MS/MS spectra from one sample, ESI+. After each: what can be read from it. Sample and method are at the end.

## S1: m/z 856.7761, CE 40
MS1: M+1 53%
67.0551 61 C5H7+
69.0708 39 C5H9+
71.0864 100 C5H11+
79.0551 43 C6H7+
81.0707 64 C6H9+
83.0863 28 C6H11+
85.1020 69 C6H13+
91.0550 40 C7H7+
93.0706 39 C7H9+
95.0863 51 C7H11+
97.1020 15 C7H13+
105.0706 22 C8H9+
107.0863 20 C8H11+
109.1020 18 C8H13+
119.0857 14 C9H11+
121.1013 21 C9H13+
131.0859 12 C10H11+
133.1016 11 C10H13+
135.1172 9 C10H15+
145.1015 6 C11H13+
159.1171 6 C12H15+
240.2689 6
269.2249 6
301.7954 18
311.2571 6
313.2498 8
509.4942 80
535.5093 31
537.5243 14
571.4737 7 C37H63O4+
573.4890 39
575.4990 8
585.5255 16
597.4871 11
599.5040 90
611.5371 15
-> Likely formula C55H98O5 ([M+NH4]+, ion C55H102NO5+). (p = 0.84). It comes off at 644 s.

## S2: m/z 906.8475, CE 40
67.0551 42 C5H7+
69.0708 24 C5H9+
71.0864 9 C5H11+
79.0550 33 C6H7+
81.0707 34 C6H9+
83.0863 16 C6H11+
88.1128 75
91.0550 39 C7H7+
93.0706 27 C7H9+
95.0499 5 C6H7O+
95.0862 29 C7H11+
97.1019 9 C7H13+
102.1283 5
105.0705 14 C8H9+
107.0861 10 C8H11+
109.1018 11 C8H13+
117.0704 12 C9H9+
119.0860 11 C9H11+
121.1016 9 C9H13+
129.0704 5 C10H9+
131.0859 12 C10H11+
133.1014 4 C10H13+
135.1172 7 C10H15+
143.0861 4 C11H11+
145.1013 6 C11H13+
240.2688 6
561.5258 4 C37H69O3+
621.4891 12
623.5043 30
649.5203 100
-> Ion formula probably C57H112NO6+. A better scan would help confirm this. (p = 0.83) The spectrum may be mixed. It comes off at 644 s.

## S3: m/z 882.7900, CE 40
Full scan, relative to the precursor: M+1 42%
67.0551 55 C5H7+
69.0708 48 C5H9+
71.0864 100 C5H11+
79.0550 34 C6H7+
81.0707 52 C6H9+
83.0863 30 C6H11+
85.1020 61 C6H13+
91.0550 45 C7H7+
93.0706 30 C7H9+
95.0862 44 C7H11+
97.1019 23 C7H13+
105.0704 23 C8H9+
107.0861 15 C8H11+
109.1017 17 C8H13+
117.0704 15 C9H9+
119.0858 15 C9H11+
121.1016 15 C9H13+
123.1174 6 C9H15+
129.0702 9 C10H9+
131.0857 18 C10H11+
133.1015 9 C10H13+
135.1173 10 C10H15+
145.1014 10 C11H13+
159.1170 8 C12H15+
295.2405 8
301.8076 8
313.2522 10
509.4957 9 C33H65O3+
535.5095 98
561.5254 14
563.5430 12 C37H71O3+
599.5045 22
611.5412 27
623.5059 17
624.5089 30
625.5125 50 C40H67NO4+•
-> Ion formula probably C57H104NO5+. (p = 0.67). It comes off at 645 s.

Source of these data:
Source: Homo sapiens; Rickettsia parkeri
MS platform: Thermo Q Exactive HF hybrid Orbitrap
Study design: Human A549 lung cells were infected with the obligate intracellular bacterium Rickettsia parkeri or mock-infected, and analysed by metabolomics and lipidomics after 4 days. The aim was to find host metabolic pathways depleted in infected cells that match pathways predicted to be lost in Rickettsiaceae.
Time: 4 days
Strain: A549
Material: A549 cells
Treatment: Rickettsia parkeri infection
Data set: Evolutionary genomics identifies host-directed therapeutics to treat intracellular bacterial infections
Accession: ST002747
